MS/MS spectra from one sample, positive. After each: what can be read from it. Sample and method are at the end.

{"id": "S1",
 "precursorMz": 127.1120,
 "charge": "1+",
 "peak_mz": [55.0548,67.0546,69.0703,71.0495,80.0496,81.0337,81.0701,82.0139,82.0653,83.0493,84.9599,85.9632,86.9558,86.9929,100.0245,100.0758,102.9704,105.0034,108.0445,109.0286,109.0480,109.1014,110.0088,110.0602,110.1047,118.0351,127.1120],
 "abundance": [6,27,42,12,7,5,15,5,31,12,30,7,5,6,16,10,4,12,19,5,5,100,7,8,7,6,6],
 "ion": ["C4H7+ (loss of C4H8O)","C5H7+ (loss of C3H8O)","C5H9+ (loss of C3H6O)","C4H7O+ (loss of C4H8)","","","C6H9+ (loss of C2H6O)","","","C5H7O+ (loss of C3H8)","","","","","","","","","","","","C8H13+ (loss of H2O)","","","","","C8H15O+ (precursor)"]}
Result: Likely formula C8H14O ([M+H]+, ion C8H15O+). Retention 2.8 min.
Chance of each structure for C8H14O [M+H]+: sulcatone, CC(=O)CCC=C(C)C 8%; 5-Octen-2-one, CCC=CCCC(C)=O 8%; 5-Methyl-5-hepten-2-one, CC=C(C)CCC(C)=O 5%; other 79%

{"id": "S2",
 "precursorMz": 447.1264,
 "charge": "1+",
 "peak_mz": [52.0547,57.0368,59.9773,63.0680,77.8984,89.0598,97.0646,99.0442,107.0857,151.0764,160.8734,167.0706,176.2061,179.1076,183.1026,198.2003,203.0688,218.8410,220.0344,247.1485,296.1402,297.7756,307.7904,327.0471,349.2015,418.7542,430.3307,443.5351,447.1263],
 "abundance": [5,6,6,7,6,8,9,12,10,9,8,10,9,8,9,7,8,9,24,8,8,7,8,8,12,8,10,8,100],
 "ion": ["","","","","","C4H9O2+","C6H9O+","C5H7O2+","C8H11+","C9H11O2+","","C9H11O3+","","C11H15O2+","C10H15O3+","","C10H12NaO3+","","C9H9NaO5+•","","","","","C15H12NaO7+","","","","","C20H24NaO10+ (precursor)"]}
Result: Ion formula probably C20H24NaO10+. Retention 2.8 min.

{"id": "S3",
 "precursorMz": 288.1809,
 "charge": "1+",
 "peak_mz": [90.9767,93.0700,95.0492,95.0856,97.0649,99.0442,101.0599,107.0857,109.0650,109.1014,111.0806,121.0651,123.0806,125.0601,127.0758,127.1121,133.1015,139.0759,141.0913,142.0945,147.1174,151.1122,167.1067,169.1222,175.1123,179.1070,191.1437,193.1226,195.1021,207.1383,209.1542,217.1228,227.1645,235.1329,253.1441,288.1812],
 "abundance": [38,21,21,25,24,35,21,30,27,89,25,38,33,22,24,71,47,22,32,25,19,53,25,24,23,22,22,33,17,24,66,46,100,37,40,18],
 "ion": ["","C7H9+","C6H7O+","C7H11+","C6H9O+","C5H7O2+","C5H9O2+","C8H11+","C7H9O+","C8H13+","C7H11O+","C8H9O+","C8H11O+","C7H9O2+","C7H11O2+","C8H15O+","C10H13+","C8H11O2+","C8H13O2+","","C11H15+","C10H15O+","C10H15O2+","C10H17O2+","C12H15O+","C11H15O2+","C13H19O+ (loss of CH7NO4)","C12H17O2+ (loss of C2H9NO3)","C11H15O3+ (loss of C3H11NO2)","C13H19O2+ (loss of CH7NO3)","C13H21O2+ (loss of CH5NO3)","C14H17O2+ (loss of H9NO3)","C13H23O3+ (loss of CH3NO2)","C14H19O3+ (loss of 2 H2O + NH3)","C14H21O4+ (loss of H2O + NH3)","C14H26NO5+ (precursor)"]}
Result: Likely formula C14H22O5 ([M+NH4]+, ion C14H26NO5+). Retention 2.8 min.

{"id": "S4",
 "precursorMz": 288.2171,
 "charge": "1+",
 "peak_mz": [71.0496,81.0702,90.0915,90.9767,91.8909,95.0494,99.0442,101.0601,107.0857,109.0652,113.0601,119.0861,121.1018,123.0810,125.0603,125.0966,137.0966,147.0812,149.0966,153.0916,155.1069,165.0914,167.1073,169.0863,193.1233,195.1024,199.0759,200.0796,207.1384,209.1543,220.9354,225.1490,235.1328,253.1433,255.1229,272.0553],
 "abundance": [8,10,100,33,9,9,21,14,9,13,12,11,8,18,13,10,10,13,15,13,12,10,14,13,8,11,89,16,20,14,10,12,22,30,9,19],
 "ion": ["C4H7O+","C6H9+","","","","C6H7O+","C5H7O2+","C5H9O2+","C8H11+","C7H9O+","C6H9O2+","C9H11+","C9H13+","C8H11O+","C7H9O2+","C8H13O+","C9H13O+","C10H11O+","C10H13O+","C9H13O2+","C9H15O2+","","","","C12H17O2+ (loss of C3H13NO2)","","","","C13H19O2+ (loss of C2H11NO2)","C13H21O2+ (loss of C2H9NO2)","","C13H21O3+ (loss of C2H9NO)","","","",""]}
Result: Ion formula probably C15H30NO4+. Retention 2.8 min.

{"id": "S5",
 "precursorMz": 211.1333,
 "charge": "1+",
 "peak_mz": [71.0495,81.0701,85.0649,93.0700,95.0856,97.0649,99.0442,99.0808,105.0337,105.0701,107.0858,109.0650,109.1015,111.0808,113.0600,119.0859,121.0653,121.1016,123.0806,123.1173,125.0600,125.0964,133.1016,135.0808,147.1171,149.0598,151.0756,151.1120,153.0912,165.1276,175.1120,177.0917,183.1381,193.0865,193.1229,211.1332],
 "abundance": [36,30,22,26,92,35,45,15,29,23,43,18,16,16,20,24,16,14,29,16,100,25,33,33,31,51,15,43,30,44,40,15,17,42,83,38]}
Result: Mass differences fit H2O to 193.1229, 2 H2O to 175.1120, CH2O2 to 165.1276, C2H4O2 to 151.1120. Small ions: 165.1276 C11H17O+, 151.1120 C10H15O+, 147.1171 C11H15+, 135.0808 C9H11O+, 133.1016 C10H13+, 125.0964 C8H13O+, 125.0600 C7H9O2+, 123.1173 C9H15+, 123.0806 C8H11O+, 121.1016 C9H13+, 121.0653 C8H9O+, 119.0859 C9H11+, 113.0600 C6H9O2+, 111.0808 C7H11O+, 109.1015 C8H13+, 109.0650 C7H9O+, 107.0858 C8H11+, 105.0701 C8H9+, 99.0808 C6H11O+, 99.0442 C5H7O2+, 97.0649 C6H9O+, 95.0856 C7H11+, 93.0700 C7H9+, 85.0649 C5H9O+, 81.0701 C6H9+, 71.0495 C4H7O+. Retention 2.8 min.

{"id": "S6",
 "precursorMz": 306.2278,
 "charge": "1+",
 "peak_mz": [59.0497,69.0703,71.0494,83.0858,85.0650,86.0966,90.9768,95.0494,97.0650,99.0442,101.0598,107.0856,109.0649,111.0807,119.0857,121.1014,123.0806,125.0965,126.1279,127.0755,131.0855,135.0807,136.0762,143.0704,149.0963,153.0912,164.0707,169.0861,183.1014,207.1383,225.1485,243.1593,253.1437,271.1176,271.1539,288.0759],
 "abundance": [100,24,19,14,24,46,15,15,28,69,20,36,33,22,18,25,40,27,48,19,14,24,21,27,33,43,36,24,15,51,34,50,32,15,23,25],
 "ion": ["C3H7O+","C5H9+","C4H7O+","C6H11+","C5H9O+","","","C6H7O+","C6H9O+","C5H7O2+","C5H9O2+","C8H11+","C7H9O+","C7H11O+","C9H11+","C9H13+","C8H11O+","C8H13O+","","C7H11O2+","C10H11+","C9H11O+","","C7H11O3+","C10H13O+","C9H13O2+","","","","C13H19O2+ (loss of C2H13NO3)","C13H21O3+ (loss of C2H11NO2)","C13H23O4+ (loss of C2H9NO)","","","",""]}
Result: Ion formula probably C15H32NO5+. This scan alone may not settle the call. Retention 2.8 min.

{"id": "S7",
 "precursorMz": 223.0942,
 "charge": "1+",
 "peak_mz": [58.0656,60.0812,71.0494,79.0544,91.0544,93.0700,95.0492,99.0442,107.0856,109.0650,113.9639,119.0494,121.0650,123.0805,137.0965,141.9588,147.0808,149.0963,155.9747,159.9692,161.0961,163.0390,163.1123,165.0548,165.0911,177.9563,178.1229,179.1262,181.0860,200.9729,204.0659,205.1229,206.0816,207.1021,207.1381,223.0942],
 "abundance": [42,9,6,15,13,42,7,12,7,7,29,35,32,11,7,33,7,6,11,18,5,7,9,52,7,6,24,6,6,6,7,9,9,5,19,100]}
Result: Likely formula C10H16O4 ([M+Na]+, ion C10H16NaO4+). Retention 2.9 min.

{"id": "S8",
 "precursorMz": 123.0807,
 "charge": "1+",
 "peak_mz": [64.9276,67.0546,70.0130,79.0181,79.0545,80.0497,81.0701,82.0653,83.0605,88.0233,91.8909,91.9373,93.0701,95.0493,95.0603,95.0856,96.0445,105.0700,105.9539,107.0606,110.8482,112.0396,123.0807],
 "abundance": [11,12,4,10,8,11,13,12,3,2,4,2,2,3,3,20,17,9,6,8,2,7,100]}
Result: The ion is C8H11O+. Retention 2.8 min.

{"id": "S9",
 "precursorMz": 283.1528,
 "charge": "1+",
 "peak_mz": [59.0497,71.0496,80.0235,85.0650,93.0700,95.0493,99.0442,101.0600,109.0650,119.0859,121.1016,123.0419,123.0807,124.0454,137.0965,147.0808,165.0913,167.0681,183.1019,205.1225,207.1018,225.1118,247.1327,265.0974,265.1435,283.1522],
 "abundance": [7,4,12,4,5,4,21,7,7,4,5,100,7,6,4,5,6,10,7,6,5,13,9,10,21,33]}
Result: Ion formula probably C15H23O5+. Another ion of the same compound would help confirm this. Much of the strong signal is not assigned to this ion. Retention 2.8 min.

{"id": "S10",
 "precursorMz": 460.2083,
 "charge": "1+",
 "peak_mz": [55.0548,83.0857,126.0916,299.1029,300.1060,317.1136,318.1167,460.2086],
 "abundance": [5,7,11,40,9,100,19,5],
 "ion": ["C4H7+","C6H11+","C7H12NO+","C16H15N2O4+","","C16H17N2O5+","","C23H30N3O7+ (precursor)"]}
Result: Ion formula probably C23H30N3O7+. Retention 2.8 min.

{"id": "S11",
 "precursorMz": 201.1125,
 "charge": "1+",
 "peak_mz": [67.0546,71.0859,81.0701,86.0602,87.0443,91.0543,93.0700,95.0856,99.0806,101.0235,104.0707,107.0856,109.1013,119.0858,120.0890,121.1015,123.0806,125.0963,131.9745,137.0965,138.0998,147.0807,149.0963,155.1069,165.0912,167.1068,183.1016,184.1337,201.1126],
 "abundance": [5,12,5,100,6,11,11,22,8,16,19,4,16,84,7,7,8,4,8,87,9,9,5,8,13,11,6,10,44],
 "ion": ["C5H7+","C5H11+","C6H9+","","C4H7O2+","C7H7+","C7H9+","C7H11+","C6H11O+","C4H5O3+","","C8H11+ (loss of C2H6O4)","C8H13+ (loss of C2H4O4)","C9H11+ (loss of CH6O4)","","C9H13+ (loss of CH4O4)","C8H11O+ (loss of C2H6O3)","C8H13O+ (loss of C2H4O3)","","C9H13O+ (loss of CH2O2 + H2O)","","C10H11O+ (loss of 3 H2O)","","C9H15O2+ (loss of CH2O2)","C10H13O2+ (loss of 2 H2O)","","C10H15O3+ (loss of H2O)","","C10H17O4+ (precursor)"]}
Result: Likely formula C10H16O4 ([M+H]+, ion C10H17O4+). Retention 2.9 min.

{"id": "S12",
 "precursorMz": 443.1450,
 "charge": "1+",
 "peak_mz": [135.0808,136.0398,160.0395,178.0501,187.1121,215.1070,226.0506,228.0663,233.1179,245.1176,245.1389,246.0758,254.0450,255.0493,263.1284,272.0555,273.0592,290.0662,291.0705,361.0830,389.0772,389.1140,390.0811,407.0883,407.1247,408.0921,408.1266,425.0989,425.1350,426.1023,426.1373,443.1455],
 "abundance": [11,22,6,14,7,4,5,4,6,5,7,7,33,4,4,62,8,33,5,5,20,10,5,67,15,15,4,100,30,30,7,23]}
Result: Mass differences fit H2O to 425.1350, 2 H2O to 407.1247. Small ions: 135.0808 C9H11O+. Retention 2.7 min.

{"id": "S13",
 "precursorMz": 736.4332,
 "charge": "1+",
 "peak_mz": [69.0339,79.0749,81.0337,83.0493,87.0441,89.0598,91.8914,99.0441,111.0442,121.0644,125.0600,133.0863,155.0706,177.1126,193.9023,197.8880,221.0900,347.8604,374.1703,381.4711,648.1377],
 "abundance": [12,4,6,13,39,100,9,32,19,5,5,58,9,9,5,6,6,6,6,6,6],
 "ion": ["C4H5O+","","C5H5O+","C5H7O+","C4H7O2+","C4H9O2+","","C5H7O2+","C6H7O2+","C8H9O+","C7H9O2+","C6H13O3+","C8H11O3+","C8H17O4+","","","","","","",""]}
Result: Likely formula C32H62O17 ([M+NH4]+, ion C32H66NO17+). Retention 2.9 min.
Chance of each structure for C32H62O17 [M+NH4]+: OCCOCCOCCOCCOCCOCCOCCOC1COC2C(OCCOCCOCCOCCOCCOCCO)COC12 (in silico) 12%; other 88%

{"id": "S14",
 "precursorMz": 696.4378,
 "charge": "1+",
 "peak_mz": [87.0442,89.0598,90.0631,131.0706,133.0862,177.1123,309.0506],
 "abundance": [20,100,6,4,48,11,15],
 "ion": ["C4H7O2+","C4H9O2+ from *CCOCCO","","C6H11O3+","C6H13O3+ from *CCOCCOCCO","C8H17O4+ from *CCOCCOCCOCCO",""]}
Result: Likely HO-PEG15-OH, OCCOCCOCCOCCOCCOCCOCCOCCOCCOCCOCCOCCOCCOCCOCCO (C30H62O16, [M+NH4]+). Likely class: Organooxygen compounds. Retention 2.9 min.
Chance of each structure for C30H62O16 [M+NH4]+: HO-PEG15-OH, OCCOCCOCCOCCOCCOCCOCCOCCOCCOCCOCCOCCOCCOCCOCCO 87%; other 13%

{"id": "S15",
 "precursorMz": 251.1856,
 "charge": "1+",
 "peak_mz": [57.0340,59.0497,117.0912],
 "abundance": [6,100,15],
 "ion": ["C3H5O+","C3H7O+","C6H13O2+"]}
Result: Tentatively Tetrapropylene glycol, CC(O)COC(C)COC(C)COC(C)CO (C12H26O5, [M+H]+). Retention 2.8 min.
Chance of each structure for C12H26O5 [M+H]+: Tetrapropylene glycol, CC(O)COC(C)COC(C)COC(C)CO 53%; CC(O)COCC(C)OC(C)COCC(C)O 7%; 1-[2-[2-(2-hydroxypropoxy)propoxy]propoxy]propan-2-ol, CC(O)COCC(C)OCC(C)OCC(C)O 6%; 3-[3-[3-(3-hydroxypropoxy)propoxy]propoxy]propan-1-ol, OCCCOCCCOCCCOCCCO 4%; other 30%

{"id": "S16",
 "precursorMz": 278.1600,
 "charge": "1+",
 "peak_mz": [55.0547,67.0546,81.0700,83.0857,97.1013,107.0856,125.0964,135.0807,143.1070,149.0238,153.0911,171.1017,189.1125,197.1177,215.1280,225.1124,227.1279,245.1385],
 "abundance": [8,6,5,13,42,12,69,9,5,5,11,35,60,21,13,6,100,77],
 "ion": ["C4H7+","C5H7+","C6H9+","C6H11+","C7H13+","C8H11+","C8H13O+","C9H11O+","C8H15O2+","C8H5O3+","C9H13O2+","C9H15O3+","C9H17O4+ (loss of C3H7NO2)","C11H17O3+ (loss of CH7NO3)","C11H19O4+ (loss of CH5NO2)","C12H17O4+ (loss of 2 H2O + NH3)","",""]}
Result: Likely formula C12H20O6 ([M+NH4]+, ion C12H24NO6+). Retention 2.9 min.

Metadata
Sample origin: Homo sapiens
Mass spectrometer: Q Exactive
Study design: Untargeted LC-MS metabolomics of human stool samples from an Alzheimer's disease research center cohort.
Material: stool
Dataset: U19 Stanford ADRC Samples
Accession: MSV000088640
